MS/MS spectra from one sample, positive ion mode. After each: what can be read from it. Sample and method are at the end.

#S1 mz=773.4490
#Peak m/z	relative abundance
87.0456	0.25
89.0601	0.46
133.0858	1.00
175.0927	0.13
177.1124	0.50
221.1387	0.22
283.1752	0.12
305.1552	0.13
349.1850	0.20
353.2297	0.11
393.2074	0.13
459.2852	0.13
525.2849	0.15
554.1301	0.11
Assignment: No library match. Formula: undetermined. Low-mass fragments fit 133.0858 C6H13O3+, 89.0601 C4H9O2+. Often a marker: 133.0858 (polyethylene glycol unit), 89.0601 (polyethylene glycol unit); isomers are possible. RT 257 s.

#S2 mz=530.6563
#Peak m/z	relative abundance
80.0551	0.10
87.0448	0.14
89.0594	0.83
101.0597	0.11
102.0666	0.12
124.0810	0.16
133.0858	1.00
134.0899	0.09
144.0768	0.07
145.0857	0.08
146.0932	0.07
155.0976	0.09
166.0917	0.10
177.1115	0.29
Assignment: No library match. Formula: undetermined. Low-mass fragments fit 145.0857 C7H13O3+, 144.0768 C5H10N3O2+, 133.0858 C6H13O3+, 101.0597 C5H9O2+, 89.0594 C4H9O2+. Often a marker: 133.0858 (polyethylene glycol unit), 89.0594 (polyethylene glycol unit); isomers are possible. RT 257 s.

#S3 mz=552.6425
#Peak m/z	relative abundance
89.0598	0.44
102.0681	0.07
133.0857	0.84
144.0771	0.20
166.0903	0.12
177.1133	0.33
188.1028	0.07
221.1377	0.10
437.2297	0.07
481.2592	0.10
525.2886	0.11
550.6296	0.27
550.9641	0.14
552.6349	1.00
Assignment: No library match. Formula: undetermined. Low-mass fragments fit 144.0771 C5H10N3O2+, 133.0857 C6H13O3+, 89.0598 C4H9O2+. Often a marker: 133.0857 (polyethylene glycol unit), 89.0598 (polyethylene glycol unit); isomers are possible. RT 258 s.

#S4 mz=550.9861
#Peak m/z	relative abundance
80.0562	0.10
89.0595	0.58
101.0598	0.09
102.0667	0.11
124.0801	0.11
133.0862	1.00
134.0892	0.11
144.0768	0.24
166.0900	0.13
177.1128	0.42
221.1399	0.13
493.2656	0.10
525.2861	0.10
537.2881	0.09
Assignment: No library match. Formula: undetermined. Low-mass fragments fit 144.0768 C5H10N3O2+, 133.0862 C6H13O3+, 101.0598 C5H9O2+, 89.0595 C4H9O2+. Often a marker: 133.0862 (polyethylene glycol unit), 89.0595 (polyethylene glycol unit); isomers are possible. RT 258 s.

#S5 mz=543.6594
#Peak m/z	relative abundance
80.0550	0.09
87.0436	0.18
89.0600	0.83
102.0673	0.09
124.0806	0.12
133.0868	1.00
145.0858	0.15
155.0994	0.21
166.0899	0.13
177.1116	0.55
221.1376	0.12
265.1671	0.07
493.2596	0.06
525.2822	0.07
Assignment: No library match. Formula: undetermined. Low-mass fragments fit 145.0858 C7H13O3+, 89.0600 C4H9O2+, 87.0436 C4H7O2+. Often a marker: 89.0600 (polyethylene glycol unit); isomers are possible. RT 259 s.

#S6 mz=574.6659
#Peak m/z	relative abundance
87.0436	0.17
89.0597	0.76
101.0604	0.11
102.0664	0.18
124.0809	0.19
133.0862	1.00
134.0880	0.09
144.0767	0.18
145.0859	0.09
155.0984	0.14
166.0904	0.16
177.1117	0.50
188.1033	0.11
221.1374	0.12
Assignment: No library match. Formula: undetermined. Low-mass fragments fit 145.0859 C7H13O3+, 144.0767 C5H10N3O2+, 133.0862 C6H13O3+, 102.0664 C3H8N3O+, 89.0597 C4H9O2+, 87.0436 C4H7O2+. Often a marker: 133.0862 (polyethylene glycol unit), 89.0597 (polyethylene glycol unit); isomers are possible. RT 260 s.

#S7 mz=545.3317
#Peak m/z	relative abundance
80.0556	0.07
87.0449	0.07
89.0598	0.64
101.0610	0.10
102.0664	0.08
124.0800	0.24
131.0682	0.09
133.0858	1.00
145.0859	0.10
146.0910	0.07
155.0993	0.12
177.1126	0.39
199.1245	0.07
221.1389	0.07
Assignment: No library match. Formula: undetermined. Low-mass fragments fit 145.0859 C7H13O3+, 133.0858 C6H13O3+, 102.0664 C3H8N3O+, 89.0598 C4H9O2+. Often a marker: 133.0858 (polyethylene glycol unit), 89.0598 (polyethylene glycol unit); isomers are possible. RT 260 s.

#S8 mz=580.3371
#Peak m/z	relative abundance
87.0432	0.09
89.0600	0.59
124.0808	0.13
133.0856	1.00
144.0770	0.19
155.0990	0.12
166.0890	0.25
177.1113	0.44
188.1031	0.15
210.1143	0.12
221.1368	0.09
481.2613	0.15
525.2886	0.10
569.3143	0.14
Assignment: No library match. Formula: undetermined. Low-mass fragments fit 144.0770 C5H10N3O2+, 133.0856 C6H13O3+, 89.0600 C4H9O2+. Often a marker: 133.0856 (polyethylene glycol unit), 89.0600 (polyethylene glycol unit); isomers are possible. RT 260 s.

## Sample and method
Source: Homo sapiens
Instrument: maXis
Preparation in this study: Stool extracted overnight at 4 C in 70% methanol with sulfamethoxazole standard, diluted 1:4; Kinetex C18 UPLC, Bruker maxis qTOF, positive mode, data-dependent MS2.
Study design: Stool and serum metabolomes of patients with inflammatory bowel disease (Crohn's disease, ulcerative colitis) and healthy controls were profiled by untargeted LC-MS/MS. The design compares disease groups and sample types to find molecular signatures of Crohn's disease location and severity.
Material: feces
Clinical group: Crohn's disease
Project: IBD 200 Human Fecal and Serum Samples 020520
